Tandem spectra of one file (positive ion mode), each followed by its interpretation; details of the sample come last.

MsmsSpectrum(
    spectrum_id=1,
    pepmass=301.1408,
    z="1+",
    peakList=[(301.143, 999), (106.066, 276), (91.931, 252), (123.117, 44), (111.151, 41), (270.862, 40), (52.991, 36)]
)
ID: Small ions: 123.117 C9H15+, 106.066 C7H8N+. No formula scored well. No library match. Eluted at 3.9 min.

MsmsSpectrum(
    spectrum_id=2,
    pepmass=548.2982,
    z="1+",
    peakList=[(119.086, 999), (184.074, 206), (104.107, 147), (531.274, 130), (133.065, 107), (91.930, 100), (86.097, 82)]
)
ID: Losses from the precursor: NH3 to 531.274. Main product ions: 531.274 C33H39O6+, 119.086 C9H11+. Tentative composition C33H42NO6+. Confidence 0.57. Eluted at 3.9 min.

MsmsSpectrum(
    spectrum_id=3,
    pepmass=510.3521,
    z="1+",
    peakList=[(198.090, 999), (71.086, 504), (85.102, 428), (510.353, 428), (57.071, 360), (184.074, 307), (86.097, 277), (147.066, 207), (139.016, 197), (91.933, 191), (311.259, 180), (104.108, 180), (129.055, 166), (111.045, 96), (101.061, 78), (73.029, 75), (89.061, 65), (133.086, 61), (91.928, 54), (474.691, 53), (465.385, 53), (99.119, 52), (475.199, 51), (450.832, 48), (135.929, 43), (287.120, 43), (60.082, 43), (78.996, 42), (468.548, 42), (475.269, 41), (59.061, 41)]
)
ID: Fragments: 198.090 C6H17NO4P+, 85.102 C6H13+, 71.086 C5H11+, 57.071 C4H9+. Tentative composition C25H53NO7P+. Confidence 0.58. Eluted at 3.9 min.
Structure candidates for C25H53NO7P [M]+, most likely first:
- CCCCCCCCCCCCCCCC(=O)OCC(O)COP(=O)(OC)OCC[N+](C)(C)C 0.33
- not listed 0.67

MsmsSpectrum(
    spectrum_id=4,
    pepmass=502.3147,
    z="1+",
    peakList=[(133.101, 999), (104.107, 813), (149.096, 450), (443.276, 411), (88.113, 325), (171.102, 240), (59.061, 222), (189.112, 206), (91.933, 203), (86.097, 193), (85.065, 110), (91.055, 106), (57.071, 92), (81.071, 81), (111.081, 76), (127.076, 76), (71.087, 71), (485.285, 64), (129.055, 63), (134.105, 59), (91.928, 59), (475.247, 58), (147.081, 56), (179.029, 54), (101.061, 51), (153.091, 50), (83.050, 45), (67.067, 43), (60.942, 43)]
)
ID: Fragment formulas: 149.096 C10H13O+, 133.101 C10H13+. Tentative composition C29H44NO6+. Confidence 0.80. Eluted at 3.9 min.

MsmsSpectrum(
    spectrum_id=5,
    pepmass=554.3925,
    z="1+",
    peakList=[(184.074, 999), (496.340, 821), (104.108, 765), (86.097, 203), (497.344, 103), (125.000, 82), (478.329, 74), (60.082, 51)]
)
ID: Main product ions: 496.340 C24H51NO7P+, 104.108 C5H14NO+, 86.097 C5H12N+. Likely formula C26H53N2O7P ([M+NH4]+, ion C26H57N3O7P+). Confidence 0.72. Eluted at 4.0 min.

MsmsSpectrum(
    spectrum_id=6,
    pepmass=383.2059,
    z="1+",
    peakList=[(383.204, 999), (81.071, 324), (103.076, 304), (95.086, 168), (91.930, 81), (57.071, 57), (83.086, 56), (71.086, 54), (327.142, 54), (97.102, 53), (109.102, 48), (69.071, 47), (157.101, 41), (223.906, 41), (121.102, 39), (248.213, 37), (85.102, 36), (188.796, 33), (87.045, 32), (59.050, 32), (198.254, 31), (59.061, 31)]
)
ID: [M+Na]+ of C18H32O7, probably Tributyl citrate, CCCCOC(=O)CC(O)(CC(=O)OCCCC)C(=O)OCCCC. This scan alone may not settle the call. Confidence 0.74. Eluted at 4.0 min.
Structure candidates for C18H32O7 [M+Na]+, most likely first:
- Tributyl citrate, CCCCOC(=O)CC(O)(CC(=O)OCCCC)C(=O)OCCCC 0.74
- not listed 0.26

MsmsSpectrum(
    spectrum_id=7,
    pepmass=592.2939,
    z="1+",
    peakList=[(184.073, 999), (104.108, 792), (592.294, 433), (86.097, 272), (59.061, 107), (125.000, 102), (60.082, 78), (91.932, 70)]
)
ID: Small ions: 104.108 C5H14NO+, 86.097 C5H12N+, 59.061 C2H7N2+. Commonly read as 104.108 (choline), though other structures fit. No formula scored well. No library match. Eluted at 4.0 min.

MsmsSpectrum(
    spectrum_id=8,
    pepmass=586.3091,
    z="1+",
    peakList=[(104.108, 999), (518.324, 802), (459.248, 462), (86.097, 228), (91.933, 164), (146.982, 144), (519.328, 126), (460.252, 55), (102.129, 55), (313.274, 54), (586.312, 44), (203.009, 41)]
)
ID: Small ions: 104.108 C5H14NO+, 102.129 C6H16N+, 86.097 C5H12N+. Commonly read as 104.108 (choline), though other structures fit. No formula scored well. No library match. Eluted at 4.0 min.

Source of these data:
Species: Homo sapiens
Mass spectrometer: Q-Exactive
Preparation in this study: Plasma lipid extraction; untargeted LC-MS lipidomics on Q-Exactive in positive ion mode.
This injection: clinical group: early-stage lung cancer; method: positive mode LC-MS, Q-Exactive; material: plasma
Title: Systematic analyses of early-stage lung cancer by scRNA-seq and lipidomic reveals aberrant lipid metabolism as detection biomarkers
